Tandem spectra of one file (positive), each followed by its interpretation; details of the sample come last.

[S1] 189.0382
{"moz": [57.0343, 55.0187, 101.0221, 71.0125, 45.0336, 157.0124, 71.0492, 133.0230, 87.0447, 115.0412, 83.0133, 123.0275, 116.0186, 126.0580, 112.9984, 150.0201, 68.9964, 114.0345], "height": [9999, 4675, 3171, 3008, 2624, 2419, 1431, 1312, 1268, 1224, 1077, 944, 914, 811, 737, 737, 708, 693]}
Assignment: The ion is C7H9O6+. A better scan would help confirm this. RT = 1.4 min

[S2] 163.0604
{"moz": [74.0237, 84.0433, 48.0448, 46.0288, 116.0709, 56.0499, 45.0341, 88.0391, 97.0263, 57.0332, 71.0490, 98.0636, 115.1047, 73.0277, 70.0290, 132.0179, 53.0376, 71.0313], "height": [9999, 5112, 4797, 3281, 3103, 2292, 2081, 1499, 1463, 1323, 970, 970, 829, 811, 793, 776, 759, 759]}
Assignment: Small ions: 88.0391 C3H6NO2+, 84.0433 C4H6NO+, 73.0277 C3H5O2+, 71.0490 C4H7O+, 70.0290 C3H4NO+, 57.0332 C3H5O+, 56.0499 C3H6N+. No formula scored well. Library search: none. RT = 1.4 min

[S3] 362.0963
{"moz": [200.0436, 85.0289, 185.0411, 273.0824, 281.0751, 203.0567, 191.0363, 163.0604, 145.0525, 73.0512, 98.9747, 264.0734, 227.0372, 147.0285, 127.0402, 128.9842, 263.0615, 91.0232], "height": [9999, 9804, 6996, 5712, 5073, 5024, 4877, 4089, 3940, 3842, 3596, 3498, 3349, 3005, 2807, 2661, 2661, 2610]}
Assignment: Losses from the precursor: C6H10O5 to 200.0436. No formula scored well. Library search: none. RT = 1.6 min

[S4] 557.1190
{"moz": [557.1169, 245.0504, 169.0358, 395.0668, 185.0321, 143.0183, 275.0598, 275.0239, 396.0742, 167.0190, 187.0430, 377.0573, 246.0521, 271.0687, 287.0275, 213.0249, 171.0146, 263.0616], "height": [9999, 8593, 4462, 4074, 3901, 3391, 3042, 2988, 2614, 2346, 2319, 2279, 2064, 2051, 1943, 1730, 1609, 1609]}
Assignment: Losses from the precursor: C6H10O5 to 395.0668, C6H12O6 to 377.0573. Ranked ion formulas (unconfirmed): C18H29N4O12S2+ (score 0.16, explains 100%). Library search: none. RT = 1.4 min

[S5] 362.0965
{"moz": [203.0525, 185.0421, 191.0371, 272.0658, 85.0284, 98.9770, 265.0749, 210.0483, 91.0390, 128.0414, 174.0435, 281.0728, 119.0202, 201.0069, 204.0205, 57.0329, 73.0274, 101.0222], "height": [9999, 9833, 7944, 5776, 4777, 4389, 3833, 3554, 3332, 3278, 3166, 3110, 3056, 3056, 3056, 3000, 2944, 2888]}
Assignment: Small ions: 101.0222 C4H5O3+, 91.0390 C3H7O3+, 85.0284 C4H5O2+, 73.0274 C3H5O2+, 57.0329 C3H5O+. No formula scored well. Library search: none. RT = 1.6 min

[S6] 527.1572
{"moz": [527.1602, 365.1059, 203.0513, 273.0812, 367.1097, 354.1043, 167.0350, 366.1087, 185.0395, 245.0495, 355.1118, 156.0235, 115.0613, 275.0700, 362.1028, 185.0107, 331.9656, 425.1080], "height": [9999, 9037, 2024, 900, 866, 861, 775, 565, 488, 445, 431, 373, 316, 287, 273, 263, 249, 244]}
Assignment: Losses from the precursor: C6H10O5 to 365.1059, C12H20O10 to 203.0513. No formula scored well. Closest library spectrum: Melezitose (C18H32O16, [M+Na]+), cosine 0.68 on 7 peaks; too weak to name it. RT = 1.6 min

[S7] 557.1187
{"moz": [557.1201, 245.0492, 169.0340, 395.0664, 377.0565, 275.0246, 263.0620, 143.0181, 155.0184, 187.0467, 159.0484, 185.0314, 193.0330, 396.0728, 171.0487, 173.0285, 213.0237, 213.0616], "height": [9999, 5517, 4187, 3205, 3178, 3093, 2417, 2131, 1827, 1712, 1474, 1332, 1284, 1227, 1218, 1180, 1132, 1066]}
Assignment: Losses from the precursor: C6H10O5 to 395.0664, C6H12O6 to 377.0565. No formula scored well. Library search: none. RT = 1.4 min

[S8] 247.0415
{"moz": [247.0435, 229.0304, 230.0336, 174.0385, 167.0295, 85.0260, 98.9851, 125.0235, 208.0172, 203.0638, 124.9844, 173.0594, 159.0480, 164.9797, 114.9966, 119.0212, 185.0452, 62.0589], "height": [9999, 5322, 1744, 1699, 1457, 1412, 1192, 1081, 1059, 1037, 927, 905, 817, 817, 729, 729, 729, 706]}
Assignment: Losses from the precursor: H2O to 229.0304. No formula scored well. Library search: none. RT = 1.6 min

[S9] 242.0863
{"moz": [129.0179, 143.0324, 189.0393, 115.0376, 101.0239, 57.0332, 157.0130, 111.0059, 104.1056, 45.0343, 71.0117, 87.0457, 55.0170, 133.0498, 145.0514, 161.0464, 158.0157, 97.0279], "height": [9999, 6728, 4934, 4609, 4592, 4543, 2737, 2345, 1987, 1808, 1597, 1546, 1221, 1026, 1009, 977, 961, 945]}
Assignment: The ion is C7H16NO8+. A better scan would help confirm this. RT = 1.4 min.
Annotated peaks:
- 55.0170 C3H3O+
- 57.0332 C3H5O+
- 71.0117 C3H3O2+
- 97.0279 C5H5O2+
- 115.0376 C5H7O3+
- 129.0179 C5H5O4+
- 133.0498 C5H9O4+
- 143.0324 C6H7O4+ loss of CH9NO4
- 157.0130 C6H5O5+ loss of CH11NO3
- 189.0393 C7H9O6+ loss of 2 H2O + NH3

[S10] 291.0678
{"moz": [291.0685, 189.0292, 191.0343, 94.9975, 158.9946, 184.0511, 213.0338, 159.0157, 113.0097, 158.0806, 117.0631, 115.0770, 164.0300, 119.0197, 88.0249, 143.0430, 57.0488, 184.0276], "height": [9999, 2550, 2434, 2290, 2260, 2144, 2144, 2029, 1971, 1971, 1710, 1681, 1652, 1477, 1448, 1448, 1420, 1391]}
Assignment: Tentative composition C9H16NaO9+. A better scan would help confirm this. RT = 1.4 min

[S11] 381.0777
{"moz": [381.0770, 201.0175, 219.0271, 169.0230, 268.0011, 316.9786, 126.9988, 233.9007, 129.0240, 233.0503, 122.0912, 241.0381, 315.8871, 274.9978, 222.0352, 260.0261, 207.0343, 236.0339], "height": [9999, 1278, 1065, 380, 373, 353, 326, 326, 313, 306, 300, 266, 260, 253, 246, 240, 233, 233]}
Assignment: Tentative composition C15H18NaO10+. A better scan would help confirm this. RT = 1.3 min

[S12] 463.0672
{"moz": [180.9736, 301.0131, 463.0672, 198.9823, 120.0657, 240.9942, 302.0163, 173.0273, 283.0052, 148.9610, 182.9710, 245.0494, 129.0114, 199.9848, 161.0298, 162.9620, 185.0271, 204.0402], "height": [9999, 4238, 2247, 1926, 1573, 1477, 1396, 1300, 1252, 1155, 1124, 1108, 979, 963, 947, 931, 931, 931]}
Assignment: Losses from the precursor: C6H12O6 to 283.0052. Small ions: 120.0657 C4H10NO3+. No formula scored well. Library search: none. RT = 1.5 min

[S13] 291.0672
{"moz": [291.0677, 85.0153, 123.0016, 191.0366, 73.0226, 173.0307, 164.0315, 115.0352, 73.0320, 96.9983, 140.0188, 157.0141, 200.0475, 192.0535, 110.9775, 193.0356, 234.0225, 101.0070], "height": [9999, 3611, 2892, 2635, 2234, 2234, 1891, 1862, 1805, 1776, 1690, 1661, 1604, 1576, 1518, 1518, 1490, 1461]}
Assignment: Tentative composition C9H16NaO9+. A better scan would help confirm this. RT = 1.4 min

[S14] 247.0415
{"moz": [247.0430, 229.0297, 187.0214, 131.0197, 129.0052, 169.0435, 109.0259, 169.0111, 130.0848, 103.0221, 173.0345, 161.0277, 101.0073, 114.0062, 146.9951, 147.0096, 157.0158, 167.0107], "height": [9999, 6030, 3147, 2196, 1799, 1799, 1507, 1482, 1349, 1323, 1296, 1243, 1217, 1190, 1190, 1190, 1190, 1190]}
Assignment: Losses from the precursor: C2H4O2 to 187.0214. No formula scored well. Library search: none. RT = 1.4 min

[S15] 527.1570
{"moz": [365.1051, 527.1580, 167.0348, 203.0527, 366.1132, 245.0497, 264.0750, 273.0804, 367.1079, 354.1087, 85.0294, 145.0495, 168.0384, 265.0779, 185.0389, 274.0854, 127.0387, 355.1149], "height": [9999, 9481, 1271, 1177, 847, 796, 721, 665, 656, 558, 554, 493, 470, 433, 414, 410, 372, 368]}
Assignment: Likely formula C18H32O16 ([M+Na]+, ion C18H32NaO16+). Likely class: Organooxygen compounds. RT = 1.6 min.
Annotated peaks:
- 145.0495 C6H9O4+
- 203.0527 C6H12NaO6+
- 245.0497 C6H13O10+
- 273.0804 C8H17O10+
- 365.1051 C12H22NaO11+
- 367.1079 C10H23O14+
- 527.1580 C18H32NaO16+ (precursor)

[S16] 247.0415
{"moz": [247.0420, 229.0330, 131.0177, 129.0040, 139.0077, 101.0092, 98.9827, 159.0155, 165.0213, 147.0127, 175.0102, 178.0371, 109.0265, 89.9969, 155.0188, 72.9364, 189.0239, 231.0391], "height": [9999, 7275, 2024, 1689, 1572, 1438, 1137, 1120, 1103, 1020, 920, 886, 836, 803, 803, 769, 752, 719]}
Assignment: Tentative composition C7H12NaO8+. A better scan would help confirm this. RT = 1.3 min

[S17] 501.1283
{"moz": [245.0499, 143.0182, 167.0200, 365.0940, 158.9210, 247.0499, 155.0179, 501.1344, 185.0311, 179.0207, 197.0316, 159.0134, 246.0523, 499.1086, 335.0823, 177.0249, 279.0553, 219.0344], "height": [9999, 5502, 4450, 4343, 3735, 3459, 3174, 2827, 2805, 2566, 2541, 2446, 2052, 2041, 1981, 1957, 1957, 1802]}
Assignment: Losses from the precursor: C12H20O10 to 177.0249. Ranked ion formulas (unconfirmed): C15H25N4O15+ (score 0.17, explains 86%). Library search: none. RT = 1.4 min

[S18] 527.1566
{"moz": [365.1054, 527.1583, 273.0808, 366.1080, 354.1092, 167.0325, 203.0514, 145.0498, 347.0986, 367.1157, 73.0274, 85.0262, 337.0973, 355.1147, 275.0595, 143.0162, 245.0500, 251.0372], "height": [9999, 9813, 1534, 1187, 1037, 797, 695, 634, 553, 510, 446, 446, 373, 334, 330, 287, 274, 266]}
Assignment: Likely formula C18H32O16 ([M+Na]+, ion C18H32NaO16+). Likely class: Organooxygen compounds. RT = 1.5 min.
Structure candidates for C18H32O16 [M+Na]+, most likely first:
- 0.10 Melezitose, OCC1OC(OC2C(O)C(CO)OC2(CO)OC2OC(CO)C(O)C(O)C2O)C(O)C(O)C1O
- 0.90 none of these
Annotated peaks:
- 73.0274 C3H5O2+
- 85.0262 C2H6NaO2+
- 145.0498 C6H9O4+
- 167.0325 C8H7O4+
- 203.0514 C6H12NaO6+
- 273.0808 C8H17O10+
- 527.1583 C18H32NaO16+ (precursor)

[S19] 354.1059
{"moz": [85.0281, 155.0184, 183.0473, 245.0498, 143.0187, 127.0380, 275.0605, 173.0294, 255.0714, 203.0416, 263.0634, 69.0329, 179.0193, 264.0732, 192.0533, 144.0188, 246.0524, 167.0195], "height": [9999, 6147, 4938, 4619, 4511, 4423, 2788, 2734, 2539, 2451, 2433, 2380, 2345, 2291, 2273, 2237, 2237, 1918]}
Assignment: Losses from the precursor: C6H10O5 to 192.0533. Small ions: 85.0281 C4H5O2+. No formula scored well. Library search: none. RT = 1.4 min

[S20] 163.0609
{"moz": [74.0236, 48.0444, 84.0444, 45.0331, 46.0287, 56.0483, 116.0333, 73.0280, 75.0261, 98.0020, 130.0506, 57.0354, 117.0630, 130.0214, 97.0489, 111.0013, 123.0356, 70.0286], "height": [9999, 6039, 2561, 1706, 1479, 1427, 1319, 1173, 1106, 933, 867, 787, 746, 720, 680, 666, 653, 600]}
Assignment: Small ions: 84.0444 C4H6NO+, 73.0280 C3H5O2+, 70.0286 C3H4NO+, 45.0331 C2H5O+. No formula scored well. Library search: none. RT = 1.4 min

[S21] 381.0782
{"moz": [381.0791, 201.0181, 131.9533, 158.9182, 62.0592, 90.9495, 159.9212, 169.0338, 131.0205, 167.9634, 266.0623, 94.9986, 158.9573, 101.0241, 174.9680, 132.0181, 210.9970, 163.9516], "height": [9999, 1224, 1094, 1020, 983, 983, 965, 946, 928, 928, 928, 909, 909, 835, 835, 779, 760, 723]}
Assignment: Tentative composition C15H18NaO10+. A better scan would help confirm this. RT = 1.5 min

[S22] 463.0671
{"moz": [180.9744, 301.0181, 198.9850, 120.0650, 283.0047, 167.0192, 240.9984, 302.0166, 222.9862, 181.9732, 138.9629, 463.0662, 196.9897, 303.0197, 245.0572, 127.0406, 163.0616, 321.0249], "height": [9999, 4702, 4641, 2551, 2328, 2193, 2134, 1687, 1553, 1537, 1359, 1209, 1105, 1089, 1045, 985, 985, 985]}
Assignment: Losses from the precursor: C6H12O6 to 283.0047, C12H20O10 to 138.9629. Small ions: 120.0650 C4H10NO3+. No formula scored well. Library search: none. RT = 1.5 min

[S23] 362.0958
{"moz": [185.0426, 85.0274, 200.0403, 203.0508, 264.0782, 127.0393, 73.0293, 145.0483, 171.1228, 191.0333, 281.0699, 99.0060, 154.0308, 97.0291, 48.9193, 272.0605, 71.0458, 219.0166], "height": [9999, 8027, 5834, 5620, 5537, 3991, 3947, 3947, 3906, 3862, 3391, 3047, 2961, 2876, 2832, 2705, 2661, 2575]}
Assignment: Small ions: 171.1228 C7H15N4O+, 85.0274 C4H5O2+. No formula scored well. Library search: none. RT = 1.5 min

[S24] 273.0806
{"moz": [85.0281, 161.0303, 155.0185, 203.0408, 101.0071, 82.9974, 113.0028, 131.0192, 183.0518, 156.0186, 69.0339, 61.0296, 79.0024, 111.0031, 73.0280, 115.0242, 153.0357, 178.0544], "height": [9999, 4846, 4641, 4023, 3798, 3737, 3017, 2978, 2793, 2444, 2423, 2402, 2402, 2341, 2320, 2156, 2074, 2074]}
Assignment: Small ions: 85.0281 C4H5O2+, 73.0280 C3H5O2+, 69.0339 C4H5O+. No formula scored well. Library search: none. RT = 1.4 min

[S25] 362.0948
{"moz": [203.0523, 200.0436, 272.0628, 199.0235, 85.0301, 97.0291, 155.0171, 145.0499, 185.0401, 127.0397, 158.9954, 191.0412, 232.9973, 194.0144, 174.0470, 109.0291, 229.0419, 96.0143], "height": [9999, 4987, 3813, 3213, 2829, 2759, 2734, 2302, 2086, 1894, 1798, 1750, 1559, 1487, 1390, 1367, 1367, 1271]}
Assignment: Losses from the precursor: C6H10O5 to 200.0436. No formula scored well. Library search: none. RT = 1.5 min

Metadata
Organism or sample type: Nepenthes x ventrata
Acquired on: Bruker Daltonics maXis series
Study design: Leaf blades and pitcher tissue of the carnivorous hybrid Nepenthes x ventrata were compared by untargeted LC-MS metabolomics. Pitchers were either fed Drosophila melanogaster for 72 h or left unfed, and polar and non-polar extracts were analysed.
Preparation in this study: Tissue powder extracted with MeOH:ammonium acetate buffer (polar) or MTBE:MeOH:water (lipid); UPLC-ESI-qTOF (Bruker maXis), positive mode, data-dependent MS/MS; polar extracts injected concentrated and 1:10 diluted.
Material: leaf blade
Time: 72 h
Method: concentrated injection, positive mode
Treatment: untreated (no prey)
Extract: polar (methanol buffer)
Data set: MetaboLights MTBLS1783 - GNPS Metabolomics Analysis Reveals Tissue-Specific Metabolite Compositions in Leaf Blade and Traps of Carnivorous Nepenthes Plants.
